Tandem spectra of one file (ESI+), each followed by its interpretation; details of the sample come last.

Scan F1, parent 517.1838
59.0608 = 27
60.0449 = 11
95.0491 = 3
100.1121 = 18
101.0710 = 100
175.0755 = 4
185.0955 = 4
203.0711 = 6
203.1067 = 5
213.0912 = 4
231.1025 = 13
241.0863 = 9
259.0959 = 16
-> By mass alone: 101.0710 C4H9N2O+, 100.1121 C6H14N+, 60.0449 C2H6NO+, 59.0608 C2H7N2+. RT = 9.0 min

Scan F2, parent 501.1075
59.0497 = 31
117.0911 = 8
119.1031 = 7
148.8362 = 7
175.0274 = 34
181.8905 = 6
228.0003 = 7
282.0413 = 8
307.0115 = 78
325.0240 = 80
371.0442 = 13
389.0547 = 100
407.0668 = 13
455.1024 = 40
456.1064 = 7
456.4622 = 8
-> Losses from the precursor: CH2O2 to 455.1024. By mass alone: 117.0911 C6H13O2+, 59.0497 C3H7O+. RT = 9.0 min

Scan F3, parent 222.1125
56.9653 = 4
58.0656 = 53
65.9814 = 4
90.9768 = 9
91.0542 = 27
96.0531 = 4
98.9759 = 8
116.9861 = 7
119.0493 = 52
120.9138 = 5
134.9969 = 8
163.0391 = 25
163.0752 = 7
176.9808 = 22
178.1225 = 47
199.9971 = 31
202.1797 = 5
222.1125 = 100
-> Tentative composition C12H16NO3+. RT = 9.0 min.
Fragment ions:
  222.1125 precursor
  178.1225 C11H16NO+
  163.0752 C10H11O2+
  163.0391 C9H7O3+
  119.0493 C8H7O+
  91.0542 C7H7+
  58.0656 C3H8N+

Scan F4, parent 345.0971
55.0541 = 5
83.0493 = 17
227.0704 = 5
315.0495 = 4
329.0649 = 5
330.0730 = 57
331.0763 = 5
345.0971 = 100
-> Likely Pachypodol, COc1cc(O)c2c(=O)c(OC)c(-c3ccc(O)c(OC)c3)oc2c1 or a close isomer (C18H16O7, [M+H]+). Class: Flavonoids. RT = 9.1 min.
Fragment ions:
  345.0971 precursor
  330.0730 C17H14O7+•
  329.0649 C17H13O7+
  315.0495 C16H11O7+
  227.0704 C14H11O3+
  83.0493 C5H7O+
  55.0541 C4H7+
Possible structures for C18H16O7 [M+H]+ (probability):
  Pachypodol, COc1cc(O)c2c(=O)c(OC)c(-c3ccc(O)c(OC)c3)oc2c1, p=0.39
  Ayanin, COc1cc(O)c2c(=O)c(OC)c(-c3ccc(OC)c(O)c3)oc2c1, p=0.14
  COc1ccc(-c2oc3cc(O)c(OC)cc3c(=O)c2OC)cc1O, p=0.03
  not listed, p=0.44

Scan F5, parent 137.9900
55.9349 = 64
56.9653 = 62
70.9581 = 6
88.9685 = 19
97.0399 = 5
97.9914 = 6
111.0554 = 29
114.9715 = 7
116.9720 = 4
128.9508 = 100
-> Likely inorganic or metal-containing ion. RT = 9.1 min

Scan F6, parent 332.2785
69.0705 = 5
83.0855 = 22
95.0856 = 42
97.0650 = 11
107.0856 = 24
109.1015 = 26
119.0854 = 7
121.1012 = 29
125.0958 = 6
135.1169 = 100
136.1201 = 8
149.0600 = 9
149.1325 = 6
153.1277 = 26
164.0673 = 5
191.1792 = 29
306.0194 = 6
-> Ion C18H38NO4+, likely [M+NH4]+ of C18H34O4; structure open. RT = 9.1 min.
Fragment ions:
  153.1277 C10H17O+
  149.1325 C11H17+
  135.1169 C10H15+
  125.0958 C8H13O+
  121.1012 C9H13+
  119.0854 C9H11+
  109.1015 C8H13+
  107.0856 C8H11+
  97.0650 C6H9O+
  95.0856 C7H11+
  83.0855 C6H11+
  69.0705 C5H9+
Possible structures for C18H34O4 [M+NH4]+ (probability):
  CC(C)CC(C)(C#CC(C)(CC(C)C)OCCO)OCCO, p=0.29
  not listed, p=0.71

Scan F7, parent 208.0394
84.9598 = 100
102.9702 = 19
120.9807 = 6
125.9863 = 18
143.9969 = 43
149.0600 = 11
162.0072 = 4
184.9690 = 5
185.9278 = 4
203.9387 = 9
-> Likely inorganic or metal-containing ion. RT = 9.1 min

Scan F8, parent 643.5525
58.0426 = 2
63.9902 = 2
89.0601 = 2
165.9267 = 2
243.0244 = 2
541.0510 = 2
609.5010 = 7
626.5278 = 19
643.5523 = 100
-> Losses from the precursor: NH3 to 626.5278. By mass alone: 89.0601 C4H9O2+. RT = 9.1 min

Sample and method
MS platform: Q-Exactive plus
Method: MS1 resolution 17K, TOP8
Dose: concentration level 2
Run type: standard
Material: NIH standard mixture
Dataset: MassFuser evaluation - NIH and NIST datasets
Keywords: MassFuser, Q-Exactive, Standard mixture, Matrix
